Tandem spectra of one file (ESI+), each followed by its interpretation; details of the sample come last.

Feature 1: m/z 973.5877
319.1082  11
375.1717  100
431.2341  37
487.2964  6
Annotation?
Best ion formula, uncertain: C58H87O8P2+. Elutes at 2.7 min.
Ranked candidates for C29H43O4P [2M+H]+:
- CC(C)(C)c1cc2c(c(C(C)(C)C)c1)OP(=O)(O)Oc1c(cc(C(C)(C)C)cc1C(C)(C)C)C2, p=0.30
- not listed, p=0.70

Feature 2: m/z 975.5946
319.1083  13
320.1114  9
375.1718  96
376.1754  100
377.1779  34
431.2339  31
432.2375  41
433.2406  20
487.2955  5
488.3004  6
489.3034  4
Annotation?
Best ion formula, uncertain: C58H87O8P2+. What was isolated is the M+2 isotope of that ion. Elutes at 2.7 min.

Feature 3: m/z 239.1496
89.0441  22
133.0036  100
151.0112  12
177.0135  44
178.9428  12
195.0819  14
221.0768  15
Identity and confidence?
Ion formula C10H23O6+; adduct and structure open. This scan alone may not settle the call. Some main peaks are unassigned, so the spectrum may be mixed. Elutes at 3.1 min.

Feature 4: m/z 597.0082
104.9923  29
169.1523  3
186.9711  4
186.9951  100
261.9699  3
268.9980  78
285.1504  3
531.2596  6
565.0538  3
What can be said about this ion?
Likely salt cluster ion: C14H21O14Na8+. Elutes at 3.2 min.

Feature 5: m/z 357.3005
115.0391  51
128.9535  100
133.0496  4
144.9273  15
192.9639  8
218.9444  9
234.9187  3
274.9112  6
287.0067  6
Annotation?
C21H41O4+; most likely C21H40O4 as [M+H]+. No structure assigned. Some main peaks are unassigned, so the spectrum may be mixed. Elutes at 3.3 min.

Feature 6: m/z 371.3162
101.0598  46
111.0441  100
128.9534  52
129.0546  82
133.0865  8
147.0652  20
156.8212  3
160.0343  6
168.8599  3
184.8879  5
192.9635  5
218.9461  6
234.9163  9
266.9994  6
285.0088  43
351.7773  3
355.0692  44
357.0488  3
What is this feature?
Tentatively Di(2-ethylhexyl) adipate, CCCCC(CC)COC(=O)CCCCC(=O)OCC(CC)CCCC (C22H42O4, [M+H]+). Likely class: Fatty Acyls. This scan alone may not settle the call. Elutes at 3.4 min.
Ranked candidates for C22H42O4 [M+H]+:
- Di(2-ethylhexyl) adipate, CCCCC(CC)COC(=O)CCCCC(=O)OCC(CC)CCCC, p=0.65
- Dioctyl adipate, CCCCCCCCOC(=O)CCCCC(=O)OCCCCCCCC, p=0.09
- not listed, p=0.26
Assigned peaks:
- 101.0598 C5H9O2+
- 111.0441 C6H7O2+
- 129.0546 C6H9O3+
- 147.0652 C6H11O4+

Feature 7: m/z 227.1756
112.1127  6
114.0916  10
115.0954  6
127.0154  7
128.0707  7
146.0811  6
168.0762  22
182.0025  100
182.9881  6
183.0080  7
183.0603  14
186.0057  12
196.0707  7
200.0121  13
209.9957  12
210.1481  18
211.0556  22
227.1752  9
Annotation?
Best ion formula, uncertain: C12H23N2O2+. This scan alone may not settle the call. Some main peaks are unassigned, so the spectrum may be mixed. Elutes at 3.7 min.

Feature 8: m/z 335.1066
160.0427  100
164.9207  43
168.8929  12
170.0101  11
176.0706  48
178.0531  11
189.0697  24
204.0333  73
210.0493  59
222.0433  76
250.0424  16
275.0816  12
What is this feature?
Tentatively Penicillin G, CC1(C)SC2C(NC(=O)Cc3ccccc3)C(=O)N2C1C(=O)O or a related isomer (C16H18N2O4S, [M+H]+). Elutes at 3.7 min.
Ranked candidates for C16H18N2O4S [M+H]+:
- Penicillin G, CC1(C)SC2C(NC(=O)Cc3ccccc3)C(=O)N2C1C(=O)O, p=0.51
- benzylpenillic acid, CC1(C)SC2C(C(=O)O)N=C(Cc3ccccc3)N2C1C(=O)O, p=0.04
- not listed, p=0.45
Assigned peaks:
- 160.0427 C6H10NO2S+ (loss of C10H9NO2)
- 176.0706 C10H10NO2+ (loss of C6H9NO2S)
- 178.0531 C6H12NO3S+ (loss of C10H7NO)
- 204.0333 C7H10NO4S+ (loss of C9H9N)
- 210.0493 C14H10S+•

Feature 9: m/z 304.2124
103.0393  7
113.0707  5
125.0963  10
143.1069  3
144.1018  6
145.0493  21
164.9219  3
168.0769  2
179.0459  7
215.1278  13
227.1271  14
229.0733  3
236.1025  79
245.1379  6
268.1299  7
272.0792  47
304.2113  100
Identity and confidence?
Ion formula C15H30NO5+; adduct and structure open. This scan alone may not settle the call. Elutes at 3.8 min.

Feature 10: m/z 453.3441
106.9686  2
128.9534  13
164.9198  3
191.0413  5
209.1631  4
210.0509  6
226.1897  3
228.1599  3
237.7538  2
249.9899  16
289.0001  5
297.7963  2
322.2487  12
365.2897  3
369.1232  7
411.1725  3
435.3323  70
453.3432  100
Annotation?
Tentatively O=C1CCCCCNC(=O)CCCCCNC(=O)CCCCCNC(=O)CCCCCN1 (C24H44N4O4, [M+H]+). This scan alone may not settle the call. Elutes at 3.8 min.
Ranked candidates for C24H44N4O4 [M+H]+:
- O=C1CCCCCNC(=O)CCCCCNC(=O)CCCCCNC(=O)CCCCCN1, p=0.56
- not listed, p=0.44
Assigned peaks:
- 210.0509 C8H8N3O4+
- 322.2487 C18H32N3O2+ (loss of C6H13NO2)
- 435.3323 C24H43N4O3+ (loss of H2O)
- 453.3432 C24H45N4O4+ (precursor)

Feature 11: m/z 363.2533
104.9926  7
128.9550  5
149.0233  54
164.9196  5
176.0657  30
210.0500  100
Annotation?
Best ion formula, uncertain: C22H35O4+. Some main peaks are unassigned, so the spectrum may be mixed. Elutes at 3.8 min.

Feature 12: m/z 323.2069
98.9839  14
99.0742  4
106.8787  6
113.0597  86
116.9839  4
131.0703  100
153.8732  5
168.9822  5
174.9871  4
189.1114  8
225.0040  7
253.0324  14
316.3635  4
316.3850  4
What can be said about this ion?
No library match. Candidate ion formulas, none certain: C15H31O7+, score 0.70. The first would be C15H30O7 as [M+H]+. Under C15H31O7+: peaks explained: 189.1114 C9H17O4+, 131.0703 C6H11O3+, 113.0597 C6H9O2+. Elutes at 4.1 min.

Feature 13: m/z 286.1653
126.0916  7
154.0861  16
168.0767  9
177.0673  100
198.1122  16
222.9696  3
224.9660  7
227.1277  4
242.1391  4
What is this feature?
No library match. No confident formula. Low-mass fragments fit 126.0916 C7H12NO+. Elutes at 4.1 min.

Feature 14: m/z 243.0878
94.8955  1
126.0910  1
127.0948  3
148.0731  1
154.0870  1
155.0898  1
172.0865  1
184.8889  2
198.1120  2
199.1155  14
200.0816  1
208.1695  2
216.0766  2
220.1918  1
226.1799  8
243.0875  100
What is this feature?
Best ion formula, uncertain: C12H11N4O2+. Elutes at 4.2 min.

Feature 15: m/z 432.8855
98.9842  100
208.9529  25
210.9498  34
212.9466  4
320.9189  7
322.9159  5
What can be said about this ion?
Reads as inorganic or metal-containing ion. Elutes at 4.3 min.

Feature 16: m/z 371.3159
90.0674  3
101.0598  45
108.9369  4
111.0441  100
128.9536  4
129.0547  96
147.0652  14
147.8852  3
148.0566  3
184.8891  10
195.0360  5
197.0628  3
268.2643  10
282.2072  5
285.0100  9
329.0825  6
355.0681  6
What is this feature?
C22H43O4+; most likely C22H42O4 as [M+H]+. No structure assigned. Elutes at 4.5 min.
Ranked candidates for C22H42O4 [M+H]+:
- Di(2-ethylhexyl) adipate, CCCCC(CC)COC(=O)CCCCC(=O)OCC(CC)CCCC, p=0.30
- Dioctyl adipate, CCCCCCCCOC(=O)CCCCC(=O)OCCCCCCCC, p=0.07
- not listed, p=0.63
Assigned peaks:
- 101.0598 C5H9O2+
- 111.0441 C6H7O2+
- 129.0547 C6H9O3+
- 147.0652 C6H11O4+

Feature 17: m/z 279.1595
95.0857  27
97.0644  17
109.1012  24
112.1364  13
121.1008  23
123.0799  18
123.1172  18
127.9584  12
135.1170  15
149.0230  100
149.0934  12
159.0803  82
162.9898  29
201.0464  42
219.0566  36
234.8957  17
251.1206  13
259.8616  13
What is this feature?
C16H23O4+; most likely C16H22O4 as [M+H]+. No structure assigned. Likely class: Benzene and substituted derivatives. Elutes at 4.6 min.
Ranked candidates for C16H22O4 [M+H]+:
- Dibutyl phthalate, CCCCOC(=O)c1ccccc1C(=O)OCCCC, p=0.09
- Octyl hydrogen phthalate, CCCCCCCCOC(=O)c1ccccc1C(=O)O, p=0.03
- not listed, p=0.88
Assigned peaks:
- 95.0857 C7H11+ (loss of C9H12O4)
- 97.0644 C6H9O+ (loss of C10H14O3)
- 109.1012 C8H13+ (loss of C8H10O4)
- 121.1008 C9H13+ (loss of C7H10O4)
- 123.0799 C8H11O+ (loss of C8H12O3)
- 123.1172 C9H15+ (loss of C7H8O4)
- 135.1170 C10H15+ (loss of C6H8O4)
- 149.0230 C8H5O3+ (loss of C8H18O)
- 159.0803 C11H11O+ (loss of C5H12O3)

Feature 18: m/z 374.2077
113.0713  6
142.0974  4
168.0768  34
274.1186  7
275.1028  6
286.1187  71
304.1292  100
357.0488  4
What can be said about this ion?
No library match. Candidate ion formulas, none certain: C20H28N3O4+, score 0.89. The first would be C20H27N3O4 as [M+H]+. Under C20H28N3O4+: assigned ions: 304.1292 C15H18N3O4+, 286.1187 C15H16N3O3+, 275.1028 C14H15N2O4+, 274.1186 C14H16N3O3+, 168.0768 C7H10N3O2+, 113.0713 C5H9N2O+. Elutes at 4.6 min.

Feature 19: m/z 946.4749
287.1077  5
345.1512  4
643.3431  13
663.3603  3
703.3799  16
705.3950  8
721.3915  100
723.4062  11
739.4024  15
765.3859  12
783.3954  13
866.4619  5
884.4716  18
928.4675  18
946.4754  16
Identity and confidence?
Tentatively CC1C=CC=CC=CC=CC=CC=CC=CC(OC2OC(C)C(O)C(N)C2O)CC2OC(O)(CC(O)C(O)CCC(O)CC(O)CC(O)CC(=O)OC(C)C(C)C1O)CC(O)C2C(=O)O or a related isomer (C47H73NO17, [M+Na]+). Likely class: Organooxygen compounds. Elutes at 4.7 min.
Ranked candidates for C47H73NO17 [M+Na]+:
- Amphotericin B, CC1C=CC=CC=CC=CC=CC=CC=CC(OC2OC(C)C(O)C(N)C2O)CC2OC(O)(CC(O)CC(O)C(O)CCC(O)CC(O)CC(=O)OC(C)C(C)C1O)CC(O)C2C(=O)O, p=0.30
- CC1C=CC=CC=CC=CC=CC=CC=CC(OC2OC(C)C(O)C(N)C2O)CC2OC(O)(CC(O)C(O)CCC(O)CC(O)CC(O)CC(=O)OC(C)C(C)C1O)CC(O)C2C(=O)O, p=0.19
- AmBiosone, CC1C=CC=CC=CC=CC=CC=CC=CC(OC2OC(C)C(O)C(N)C2O)CC2OC(O)(CC(O)CC(O)CCC(O)C(O)CC(O)CC(=O)OC(C)C(C)C1O)CC(O)C2C(=O)O, p=0.15
- CC1C=CC=CC=CC=CC=CC=CC=CC(OC2OC(C)C(O)C(N)C2O)CC2OC(CC(O)C2C(=O)O)C(O)C(O)CC(O)C(O)CCC(O)CC(O)CC(=O)OC(C)C(C)C1O, p=0.04
- not listed, p=0.32
Assigned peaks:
- 287.1077 C20H15O2+
- 643.3431 C34H52NaO10+
- 703.3799 C40H56NaO9+
- 705.3950 C40H58NaO9+
- 721.3915 C40H58NaO10+
- 723.4062 C40H60NaO10+
- 783.3954 C41H60NaO13+ (loss of C6H13NO4)
- 928.4675 C47H71NNaO16+ (loss of H2O)
- 946.4754 C47H73NNaO17+ (precursor)

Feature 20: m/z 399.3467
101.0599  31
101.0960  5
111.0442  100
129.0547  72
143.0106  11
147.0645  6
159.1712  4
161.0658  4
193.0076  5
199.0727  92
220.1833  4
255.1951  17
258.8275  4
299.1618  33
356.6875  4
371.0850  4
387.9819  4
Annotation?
C24H47O4+; most likely C24H46O4 as [M+H]+. No structure assigned. Elutes at 4.7 min.
Ranked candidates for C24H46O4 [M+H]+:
- bis(7-methyloctyl) hexanedioate, CC(C)CCCCCCOC(=O)CCCCC(=O)OCCCCCCC(C)C, p=0.13
- bis(3,5,5-trimethylhexyl) hexanedioate, CC(CCOC(=O)CCCCC(=O)OCCC(C)CC(C)(C)C)CC(C)(C)C, p=0.05
- dinonyl hexanedioate, CCCCCCCCCOC(=O)CCCCC(=O)OCCCCCCCCC, p=0.04
- not listed, p=0.78
Assigned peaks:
- 101.0599 C5H9O2+
- 101.0960 C6H13O+
- 111.0442 C6H7O2+
- 129.0547 C6H9O3+
- 147.0645 C6H11O4+
- 255.1951 C15H27O3+ (loss of C9H20O)

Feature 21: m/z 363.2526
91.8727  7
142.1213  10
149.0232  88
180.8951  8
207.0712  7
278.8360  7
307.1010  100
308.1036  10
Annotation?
Best ion formula, uncertain: C22H35O4+. Elutes at 4.9 min.

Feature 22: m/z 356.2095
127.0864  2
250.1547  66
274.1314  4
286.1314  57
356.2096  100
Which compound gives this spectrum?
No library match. No confident formula. Elutes at 4.9 min.

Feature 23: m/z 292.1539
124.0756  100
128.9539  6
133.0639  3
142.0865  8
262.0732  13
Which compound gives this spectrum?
Best ion formula, uncertain: C16H22NO4+. Elutes at 4.9 min.
Assigned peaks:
- 124.0756 C7H10NO+ (loss of C9H12O3)
- 142.0865 C7H12NO2+ (loss of C9H10O2)

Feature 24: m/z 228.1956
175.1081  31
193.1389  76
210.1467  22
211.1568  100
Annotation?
Best ion formula, uncertain: C13H26NO2+. This scan alone may not settle the call. Some main peaks are unassigned, so the spectrum may be mixed. Elutes at 5.1 min.

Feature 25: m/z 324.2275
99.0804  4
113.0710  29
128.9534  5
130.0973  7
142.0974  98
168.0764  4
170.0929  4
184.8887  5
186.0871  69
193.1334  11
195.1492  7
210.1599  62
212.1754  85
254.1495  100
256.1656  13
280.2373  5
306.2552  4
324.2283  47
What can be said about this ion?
Best ion formula, uncertain: C17H30N3O3+. Elutes at 5.2 min.
Assigned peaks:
- 113.0710 C5H9N2O+
- 130.0973 C5H12N3O+ (loss of C12H18O2)
- 142.0974 C6H12N3O+ (loss of C11H18O2)
- 170.0929 C7H12N3O2+ (loss of C10H18O)
- 186.0871 C7H12N3O3+ (loss of C10H18)
- 193.1334 C11H17N2O+ (loss of C6H13NO2)
- 195.1492 C11H19N2O+ (loss of C6H11NO2)
- 210.1599 C11H20N3O+ (loss of C6H10O2)
- 212.1754 C11H22N3O+ (loss of C6H8O2)
- 254.1495 C12H20N3O3+ (loss of C5H10)
- 256.1656 C12H22N3O3+ (loss of C5H8)
- 280.2373 C16H30N3O+ (loss of CO2)
- 324.2283 C17H30N3O3+ (precursor)

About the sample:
Organism or sample type: Homo sapiens
Acquired on: LTQ Orbitrap Velos
This injection: strain: Calu-3; time: 12 h; method: lipidomics LC-MS/MS, positive mode, C18 column, LTQ Orbitrap Velos; treatment: pandemic H1N1 influenza virus (Cal04); material: cultured lung cells, lipid extract; extract: MPLEx chloroform/methanol, organic phase (lipids)
Title: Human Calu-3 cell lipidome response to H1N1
